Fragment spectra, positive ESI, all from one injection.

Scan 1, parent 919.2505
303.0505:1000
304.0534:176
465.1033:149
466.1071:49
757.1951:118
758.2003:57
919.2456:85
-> Tentatively Delphinidin-3-coumaroyl rutinoside-5-glucoside, CC1OC(OCC2OC(Oc3cc4c(OC5OC(CO)C(O)C(O)C5O)cc(O)cc4[o+]c3-c3cc(O)c(O)c(O)c3)C(O)C(O)C2O)C(O)C(O)C1OC(=O)C=Cc1ccc(O)cc1 or a related isomer (C42H47O23, [M]+). Likely class: Flavonoids. Eluted at 4.8 min.
Peaks:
303.0505 C15H11O7+
757.1951 C36H37O18+
919.2456 precursor
Candidates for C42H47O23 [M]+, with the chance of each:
Delphinidin-3-coumaroyl rutinoside-5-glucoside, CC1OC(OCC2OC(Oc3cc4c(OC5OC(CO)C(O)C(O)C5O)cc(O)cc4[o+]c3-c3cc(O)c(O)c(O)c3)C(O)C(O)C2O)C(O)C(O)C1OC(=O)C=Cc1ccc(O)cc1, p=54%
CC1OC(OCC2OC(Oc3cc4c(OC5OC(CO)C(O)C(O)C5O)cc(O)cc4[o+]c3-c3cc(O)c(O)c(O)c3)C(O)C(O)C2O)C(O)C(OC(=O)C=Cc2ccc(O)cc2)C1O, p=4%
something else, p=42%

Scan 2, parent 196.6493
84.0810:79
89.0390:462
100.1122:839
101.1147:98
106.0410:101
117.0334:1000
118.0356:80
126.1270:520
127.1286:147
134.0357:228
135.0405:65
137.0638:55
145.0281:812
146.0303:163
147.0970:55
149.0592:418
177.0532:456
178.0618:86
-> Unknown. Eluted at 4.0 min.

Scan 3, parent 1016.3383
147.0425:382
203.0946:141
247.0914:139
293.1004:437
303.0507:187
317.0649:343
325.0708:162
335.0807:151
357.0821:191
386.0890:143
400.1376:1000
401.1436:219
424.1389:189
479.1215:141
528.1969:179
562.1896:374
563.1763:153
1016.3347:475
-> Best ion formula, uncertain: C48H58NO23+. This scan alone may not settle the call. Eluted at 4.8 min.
Peaks:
147.0425 C9H7O2+
293.1004 C15H17O6+
303.0507 C15H11O7+
317.0649 C16H13O7+
325.0708 C18H13O6+
335.0807 C9H19O13+
357.0821 C15H17O10+
400.1376 C21H22NO7+
424.1389 C23H22NO7+
1016.3347 precursor

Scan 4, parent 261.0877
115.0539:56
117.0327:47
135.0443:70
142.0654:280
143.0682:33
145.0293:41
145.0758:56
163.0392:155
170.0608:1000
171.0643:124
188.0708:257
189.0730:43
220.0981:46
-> [M+H]+ of C13H12N2O4; best candidate, uncertain: O=C(O)C1Cc2c([nH]c3ccccc23)C(C(=O)O)N1. Eluted at 4.3 min.
Peaks:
115.0539 C9H7+
117.0327 C8H5O+
135.0443 C8H7O2+
142.0654 C10H8N+
145.0293 C9H5O2+
145.0758 C9H9N2+
163.0392 C9H7O3+
170.0608 C11H8NO+
188.0708 C11H10NO2+
Candidates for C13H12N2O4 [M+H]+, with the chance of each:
O=C(O)C1Cc2c([nH]c3ccccc23)C(C(=O)O)N1, p=58%
something else, p=42%

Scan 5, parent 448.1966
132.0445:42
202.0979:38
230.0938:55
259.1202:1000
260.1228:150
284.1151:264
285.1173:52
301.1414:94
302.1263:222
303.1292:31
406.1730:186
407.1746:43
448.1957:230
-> [M+H]+ of C19H25N7O6; best candidate, uncertain: NC1=NC2NCC(CNc3ccc(C(=O)NC(CCC(=O)O)C(=O)O)cc3)NC2C(=O)N1. Likely class: Carboxylic acids and derivatives. Eluted at 4.2 min.
Peaks:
132.0445 C8H6NO+
302.1263 C14H16N5O3+
406.1730 C18H24N5O6+
448.1957 precursor
Candidates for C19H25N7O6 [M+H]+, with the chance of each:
NC1=NC2NCC(CNc3ccc(C(=O)NC(CCC(=O)O)C(=O)O)cc3)NC2C(=O)N1, p=59%
something else, p=41%

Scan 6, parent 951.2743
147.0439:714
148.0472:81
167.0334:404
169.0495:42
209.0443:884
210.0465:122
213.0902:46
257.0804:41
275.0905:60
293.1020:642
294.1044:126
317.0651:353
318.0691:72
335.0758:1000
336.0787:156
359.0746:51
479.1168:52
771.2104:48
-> Likely formula C43H50O24 ([M+H]+, ion C43H51O24+). Likely class: Flavonoids. Eluted at 5.0 min.
Peaks:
147.0439 C9H7O2+
167.0334 C8H7O4+
169.0495 C8H9O4+
209.0443 C10H9O5+
213.0902 C14H13O2+
257.0804 C15H13O4+
275.0905 C15H15O5+
293.1020 C15H17O6+
317.0651 C16H13O7+
335.0758 C16H15O8+
359.0746 C18H15O8+
771.2104 C37H39O18+

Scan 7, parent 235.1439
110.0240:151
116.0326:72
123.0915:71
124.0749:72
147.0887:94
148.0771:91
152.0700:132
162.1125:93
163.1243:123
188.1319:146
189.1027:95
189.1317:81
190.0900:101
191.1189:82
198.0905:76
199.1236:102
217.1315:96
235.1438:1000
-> Best ion formula, uncertain: C13H19N2O2+. Eluted at 4.0 min.
Peaks:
110.0240 C5H4NO2+
123.0915 C7H11N2+
124.0749 C7H10NO+
148.0771 C9H10NO+
152.0700 C8H10NO2+
163.1243 C10H15N2+
189.1027 C11H13N2O+
191.1189 C11H15N2O+
199.1236 C13H15N2+
217.1315 C13H17N2O+
235.1438 precursor
Candidates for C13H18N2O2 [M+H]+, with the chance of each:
5-(5,6,7,8-tetrahydro-1,8-naphthyridin-2-yl)pentanoic acid, O=C(O)CCCCc1ccc2c(n1)NCCC2, p=14%
something else, p=86%

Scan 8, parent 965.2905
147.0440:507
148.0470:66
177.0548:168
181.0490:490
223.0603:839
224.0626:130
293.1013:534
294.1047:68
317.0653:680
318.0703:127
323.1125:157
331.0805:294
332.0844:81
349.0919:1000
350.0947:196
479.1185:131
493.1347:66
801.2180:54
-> Likely formula C44H52O24 ([M+H]+, ion C44H53O24+). Eluted at 5.1 min.
Peaks:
147.0440 C9H7O2+
177.0548 C10H9O3+
181.0490 C9H9O4+
223.0603 C11H11O5+
293.1013 C15H17O6+
317.0653 C16H13O7+
323.1125 C16H19O7+
331.0805 C17H15O7+
349.0919 C17H17O8+
801.2180 C38H41O19+

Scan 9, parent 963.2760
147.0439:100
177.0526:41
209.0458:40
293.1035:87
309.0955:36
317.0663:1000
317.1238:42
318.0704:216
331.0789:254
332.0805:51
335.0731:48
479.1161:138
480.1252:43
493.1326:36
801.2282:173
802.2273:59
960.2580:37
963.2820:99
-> Tentatively COc1cc(C=CC(=O)OC2C(C)OC(OCC3OC(Oc4cc5c(OC6OC(CO)C(O)C(O)C6O)cc(O)cc5[o+]c4-c4cc(O)c(O)c(OC)c4)C(O)C(O)C3O)C(O)C2O)ccc1O or a related isomer (C44H51O24, [M]+). Likely class: Flavonoids. Eluted at 4.9 min.
Peaks:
147.0439 C9H7O2+
177.0526 C10H9O3+
293.1035 C15H17O6+
317.0663 C16H13O7+
317.1238 C14H21O8+
331.0789 C17H15O7+
963.2820 precursor
Candidates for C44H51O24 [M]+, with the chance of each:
COc1cc(C=CC(=O)OC2C(C)OC(OCC3OC(Oc4cc5c(OC6OC(CO)C(O)C(O)C6O)cc(O)cc5[o+]c4-c4cc(O)c(O)c(OC)c4)C(O)C(O)C3O)C(O)C2O)ccc1O, p=33%
COc1ccc(C=CC(=O)OC2C(C)OC(OCC3OC(Oc4cc5c(OC6OC(CO)C(O)C(O)C6O)cc(O)cc5[o+]c4-c4cc(O)c(O)c(OC)c4)C(O)C(O)C3O)C(O)C2O)cc1O, p=4%
COc1cc(C=CC(=O)OC2C(O)C(C)OC(OC3C(CO)OC(Oc4cc5c(OC6OC(CO)C(O)C(O)C6O)cc(O)cc5[o+]c4-c4cc(O)c(O)c(OC)c4)C(O)C3O)C2O)ccc1O, p=4%
something else, p=59%

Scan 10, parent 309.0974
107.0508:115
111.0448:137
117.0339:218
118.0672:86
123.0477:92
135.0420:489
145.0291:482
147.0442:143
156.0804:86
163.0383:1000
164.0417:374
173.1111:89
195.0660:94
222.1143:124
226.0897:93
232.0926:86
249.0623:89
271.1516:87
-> Likely formula C15H16O7 ([M+H]+, ion C15H17O7+). Eluted at 4.5 min.
Peaks:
111.0448 C6H7O2+
117.0339 C8H5O+
145.0291 C9H5O2+
147.0442 C9H7O2+
163.0383 C9H7O3+
195.0660 C10H11O4+
Candidates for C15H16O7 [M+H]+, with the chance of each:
O=C(C=Cc1ccc(O)c(O)c1)OC1CC(O)=CC(O)C1O, p=31%
C=CC(=O)OCC(O)COC(=O)C=Cc1ccc(O)c(O)c1, p=4%
something else, p=65%

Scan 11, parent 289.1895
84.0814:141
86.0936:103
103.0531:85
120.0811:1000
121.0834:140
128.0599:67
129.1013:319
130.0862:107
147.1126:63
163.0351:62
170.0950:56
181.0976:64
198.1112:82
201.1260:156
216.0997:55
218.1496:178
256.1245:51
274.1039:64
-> Fragments with one fitting formula: 120.0811 C8H10N+, 84.0814 C5H10N+. Candidate ion formulas, none certain: C17H25N2O2+ (58% of fragment height). Eluted at 4.5 min.

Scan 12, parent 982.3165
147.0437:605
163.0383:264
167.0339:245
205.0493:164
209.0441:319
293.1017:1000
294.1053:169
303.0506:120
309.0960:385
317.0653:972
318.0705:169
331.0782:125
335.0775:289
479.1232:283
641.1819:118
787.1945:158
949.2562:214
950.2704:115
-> Best ion formula, uncertain: C44H56NO24+. This ion alone may not settle the call. Eluted at 4.8 min.
Peaks:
147.0437 C9H7O2+
163.0383 C9H7O3+
167.0339 C8H7O4+
205.0493 C11H9O4+
209.0441 C10H9O5+
293.1017 C15H17O6+
303.0506 C15H11O7+
309.0960 C15H17O7+
317.0653 C16H13O7+
335.0775 C16H15O8+
787.1945 C33H39O22+

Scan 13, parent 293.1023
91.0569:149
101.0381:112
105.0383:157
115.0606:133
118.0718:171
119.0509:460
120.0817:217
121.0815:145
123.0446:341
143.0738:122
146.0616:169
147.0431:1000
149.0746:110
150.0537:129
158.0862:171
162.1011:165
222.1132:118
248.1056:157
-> Precursor loses C6H10O4 to 147.0431. Eluted at 4.6 min.

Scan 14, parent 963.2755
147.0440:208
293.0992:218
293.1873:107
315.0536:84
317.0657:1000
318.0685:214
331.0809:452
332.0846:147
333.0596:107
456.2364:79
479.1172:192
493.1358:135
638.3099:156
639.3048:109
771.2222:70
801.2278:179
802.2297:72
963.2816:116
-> Tentatively COc1cc(C=CC(=O)OC2C(C)OC(OCC3OC(Oc4cc5c(OC6OC(CO)C(O)C(O)C6O)cc(O)cc5[o+]c4-c4cc(O)c(O)c(OC)c4)C(O)C(O)C3O)C(O)C2O)ccc1O or a related isomer (C44H51O24, [M]+). Likely class: Flavonoids. Eluted at 4.9 min.
Peaks:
147.0440 C9H7O2+
293.0992 C15H17O6+
293.1873 C21H25O+
315.0536 C9H15O12+
317.0657 C16H13O7+
331.0809 C17H15O7+
333.0596 C16H13O8+
479.1172 C22H23O12+
963.2816 precursor
Candidates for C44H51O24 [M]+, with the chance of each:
COc1cc(C=CC(=O)OC2C(C)OC(OCC3OC(Oc4cc5c(OC6OC(CO)C(O)C(O)C6O)cc(O)cc5[o+]c4-c4cc(O)c(O)c(OC)c4)C(O)C(O)C3O)C(O)C2O)ccc1O, p=8%
COc1ccc(C=CC(=O)OC2C(C)OC(OCC3OC(Oc4cc5c(OC6OC(CO)C(O)C(O)C6O)cc(O)cc5[o+]c4-c4cc(O)c(O)c(OC)c4)C(O)C(O)C3O)C(O)C2O)cc1O, p=4%
something else, p=88%

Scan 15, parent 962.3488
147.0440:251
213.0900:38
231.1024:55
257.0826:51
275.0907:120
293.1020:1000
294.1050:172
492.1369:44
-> Best ion formula, uncertain: C42H60NO24+. Eluted at 4.7 min.
Peaks:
147.0440 C9H7O2+
231.1024 C14H15O3+
275.0907 C15H15O5+
293.1020 C15H17O6+

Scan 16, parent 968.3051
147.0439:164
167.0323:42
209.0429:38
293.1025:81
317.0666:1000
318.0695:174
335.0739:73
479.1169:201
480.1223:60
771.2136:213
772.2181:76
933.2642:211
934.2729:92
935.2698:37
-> Best ion formula, uncertain: C43H54NO24+. Eluted at 4.9 min.
Peaks:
147.0439 C9H7O2+
167.0323 C8H7O4+
293.1025 C15H17O6+
317.0666 C16H13O7+
335.0739 C16H15O8+
479.1169 C22H23O12+
933.2642 C43H49O23+

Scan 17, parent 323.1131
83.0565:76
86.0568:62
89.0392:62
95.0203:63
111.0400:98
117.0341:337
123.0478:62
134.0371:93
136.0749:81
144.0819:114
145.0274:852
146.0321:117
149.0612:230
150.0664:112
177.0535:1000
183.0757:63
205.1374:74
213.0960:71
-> Tentatively COc1cc(C=CC(=O)OC2C(C)OC(O)C(O)C2O)ccc1O or a related isomer (C16H20O8, [M+H-H2O]+). Likely class: Cinnamic acids and derivatives. Eluted at 4.8 min.
Peaks:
89.0392 C7H5+
117.0341 C8H5O+
145.0274 C9H5O2+
149.0612 C9H9O2+
177.0535 C10H9O3+
Candidates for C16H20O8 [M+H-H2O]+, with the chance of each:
COc1cc(C=CC(=O)OC2C(C)OC(O)C(O)C2O)ccc1O, p=40%
COc1cc(C=CC(=O)OC2C(O)C(C)OC(O)C2O)ccc1O, p=6%
COc1cc(C=CC(=O)OC2C(O)OC(C)C(O)C2O)ccc1O, p=6%
something else, p=48%

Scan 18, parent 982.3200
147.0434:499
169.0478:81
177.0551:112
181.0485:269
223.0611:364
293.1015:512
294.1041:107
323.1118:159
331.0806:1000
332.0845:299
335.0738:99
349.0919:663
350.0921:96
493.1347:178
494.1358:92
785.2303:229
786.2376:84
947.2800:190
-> Best ion formula, uncertain: C44H56NO24+. This ion alone may not settle the call. Eluted at 5.1 min.
Peaks:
147.0434 C9H7O2+
169.0478 C8H9O4+
177.0551 C10H9O3+
181.0485 C9H9O4+
223.0611 C11H11O5+
293.1015 C15H17O6+
323.1118 C16H19O7+
331.0806 C17H15O7+
335.0738 C16H15O8+
349.0919 C17H17O8+
350.0921 C9H20NO13+
947.2800 C44H51O23+

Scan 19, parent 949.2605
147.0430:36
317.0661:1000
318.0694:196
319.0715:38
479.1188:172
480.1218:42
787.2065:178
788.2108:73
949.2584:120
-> Tentatively COc1cc(-c2[o+]c3cc(O)cc(OC4OC(CO)C(O)C(O)C4O)c3cc2OC2OC(COC3OC(C)C(OC(=O)C=Cc4ccc(O)c(O)c4)C(O)C3O)C(O)C(O)C2O)cc(O)c1O or a related isomer (C43H49O24, [M]+). Likely class: Flavonoids. Eluted at 4.8 min.
Peaks:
317.0661 C16H13O7+
787.2065 C37H39O19+
949.2584 precursor
Candidates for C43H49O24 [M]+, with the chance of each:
COc1cc(-c2[o+]c3cc(O)cc(OC4OC(CO)C(O)C(O)C4O)c3cc2OC2OC(COC3OC(C)C(OC(=O)C=Cc4ccc(O)c(O)c4)C(O)C3O)C(O)C(O)C2O)cc(O)c1O, p=38%
COc1cc(-c2[o+]c3cc(O)cc(OC4OC(CO)C(O)C(O)C4O)c3cc2OC2OC(COC3OC(C)C(O)C(O)C3O)C(O)C(OC(=O)C=Cc3ccc(O)c(O)c3)C2O)cc(O)c1O, p=6%
something else, p=56%

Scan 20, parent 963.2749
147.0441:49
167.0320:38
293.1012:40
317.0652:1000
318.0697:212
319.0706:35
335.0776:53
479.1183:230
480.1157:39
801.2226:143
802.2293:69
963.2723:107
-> Tentatively COc1cc(C=CC(=O)OC2C(C)OC(OCC3OC(Oc4cc5c(OC6OC(CO)C(O)C(O)C6O)cc(O)cc5[o+]c4-c4cc(O)c(O)c(OC)c4)C(O)C(O)C3O)C(O)C2O)ccc1O or a related isomer (C44H51O24, [M]+). Likely class: Flavonoids. Eluted at 5.0 min.
Peaks:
147.0441 C9H7O2+
293.1012 C15H17O6+
317.0652 C16H13O7+
335.0776 C16H15O8+
479.1183 C22H23O12+
801.2226 C38H41O19+
963.2723 precursor
Candidates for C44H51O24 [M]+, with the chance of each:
COc1cc(C=CC(=O)OC2C(C)OC(OCC3OC(Oc4cc5c(OC6OC(CO)C(O)C(O)C6O)cc(O)cc5[o+]c4-c4cc(O)c(O)c(OC)c4)C(O)C(O)C3O)C(O)C2O)ccc1O, p=33%
COc1ccc(C=CC(=O)OC2C(C)OC(OCC3OC(Oc4cc5c(OC6OC(CO)C(O)C(O)C6O)cc(O)cc5[o+]c4-c4cc(O)c(O)c(OC)c4)C(O)C(O)C3O)C(O)C2O)cc1O, p=4%
COc1cc(C=CC(=O)OC2C(O)C(C)OC(OC3C(CO)OC(Oc4cc5c(OC6OC(CO)C(O)C(O)C6O)cc(O)cc5[o+]c4-c4cc(O)c(O)c(OC)c4)C(O)C3O)C2O)ccc1O, p=4%
something else, p=59%

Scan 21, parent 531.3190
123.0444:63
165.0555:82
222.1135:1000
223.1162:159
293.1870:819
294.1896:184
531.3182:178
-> [M+H]+ of C28H42N4O6, probably Kukoamine A, O=C(CCc1ccc(O)c(O)c1)NCCCNCCCCNCCCNC(=O)CCc1ccc(O)c(O)c1. Likely class: Phenols. Eluted at 4.1 min.
Peaks:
123.0444 C7H7O2+ (piece *Cc1ccc(O)c(O)c1)
165.0555 C9H9O3+ (piece *C(=O)CCc1ccc(O)c(O)c1)
222.1135 C12H16NO3+ (piece *CCCNC(=O)CCc1ccc(O)c(O)c1)
531.3182 precursor
Candidates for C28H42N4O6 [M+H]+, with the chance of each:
Kukoamine A, O=C(CCc1ccc(O)c(O)c1)NCCCNCCCCNCCCNC(=O)CCc1ccc(O)c(O)c1, p=80%
Kukoamine B, NCCCN(CCCCNCCCNC(=O)CCc1ccc(O)c(O)c1)C(=O)CCc1ccc(O)c(O)c1, p=14%
something else, p=6%

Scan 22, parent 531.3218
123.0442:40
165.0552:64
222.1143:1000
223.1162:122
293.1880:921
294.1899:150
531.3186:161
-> [M+H]+ of C28H42N4O6, probably Kukoamine A, O=C(CCc1ccc(O)c(O)c1)NCCCNCCCCNCCCNC(=O)CCc1ccc(O)c(O)c1. Likely class: Phenols. Eluted at 4.1 min.
Peaks:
165.0552 C9H9O3+ (piece *C(=O)CCc1ccc(O)c(O)c1)
531.3186 precursor
Candidates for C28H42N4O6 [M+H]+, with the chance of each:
Kukoamine A, O=C(CCc1ccc(O)c(O)c1)NCCCNCCCCNCCCNC(=O)CCc1ccc(O)c(O)c1, p=80%
Kukoamine B, NCCCN(CCCCNCCCNC(=O)CCc1ccc(O)c(O)c1)C(=O)CCc1ccc(O)c(O)c1, p=14%
something else, p=6%

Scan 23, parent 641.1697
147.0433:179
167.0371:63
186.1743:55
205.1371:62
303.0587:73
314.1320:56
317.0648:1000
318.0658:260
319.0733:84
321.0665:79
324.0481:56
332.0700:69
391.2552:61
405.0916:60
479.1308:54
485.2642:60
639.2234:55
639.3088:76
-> Likely formula C28H32O17 ([M+H]+, ion C28H33O17+). Likely class: Flavonoids. Eluted at 5.0 min.
Peaks:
147.0433 C9H7O2+
317.0648 C16H13O7+
479.1308 C26H23O9+

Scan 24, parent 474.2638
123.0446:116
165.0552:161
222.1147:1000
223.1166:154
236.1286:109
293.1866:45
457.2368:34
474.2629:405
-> [M+H]+ of C25H35N3O6, probably Di-dihydrocaffeoyl spermidine, O=C(CCc1ccc(O)c(O)c1)NCCCCNCCCNC(=O)CCc1ccc(O)c(O)c1. Likely class: Phenols. Eluted at 4.4 min.
Peaks:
123.0446 C7H7O2+ (piece *Cc1ccc(O)c(O)c1)
165.0552 C9H9O3+ (piece *C(=O)CCc1ccc(O)c(O)c1)
236.1286 C13H18NO3+ (piece *CCCCNC(=O)CCc1ccc(O)c(O)c1)
474.2629 precursor
Candidates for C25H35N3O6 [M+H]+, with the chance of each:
Di-dihydrocaffeoyl spermidine, O=C(CCc1ccc(O)c(O)c1)NCCCCNCCCNC(=O)CCc1ccc(O)c(O)c1, p=81%
NCCCCN(CCCNC(=O)CCc1ccc(O)c(O)c1)C(=O)CCc1ccc(O)c(O)c1, p=6%
NCCCNCCCCN(C(=O)CCc1ccc(O)c(O)c1)C(=O)CCc1ccc(O)c(O)c1, p=3%
NCCCN(CCCCNC(=O)CCc1ccc(O)c(O)c1)C(=O)CCc1ccc(O)c(O)c1, p=3%
something else, p=7%

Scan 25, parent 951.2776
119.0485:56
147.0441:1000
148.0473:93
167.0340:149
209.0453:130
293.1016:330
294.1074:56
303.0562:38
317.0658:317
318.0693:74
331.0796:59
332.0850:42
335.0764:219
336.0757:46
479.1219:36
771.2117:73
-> Likely formula C43H50O24 ([M+H]+, ion C43H51O24+). Likely class: Flavonoids. Eluted at 4.9 min.
Peaks:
119.0485 C8H7O+
147.0441 C9H7O2+
167.0340 C8H7O4+
209.0453 C10H9O5+
293.1016 C15H17O6+
317.0658 C16H13O7+
331.0796 C17H15O7+
335.0764 C16H15O8+
771.2117 C37H39O18+

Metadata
Sample origin: Solanum tuberosum
MS platform: maXis Impact
Preparation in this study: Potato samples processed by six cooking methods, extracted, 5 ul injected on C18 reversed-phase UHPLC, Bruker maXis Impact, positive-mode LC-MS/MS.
Strain: All Blue
Treatment: Fries
Method: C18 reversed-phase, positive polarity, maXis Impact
Material: potato tuber
Flesh color: Purple
Title: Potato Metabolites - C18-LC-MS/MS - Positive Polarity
Keywords: Potato metabolites
Repository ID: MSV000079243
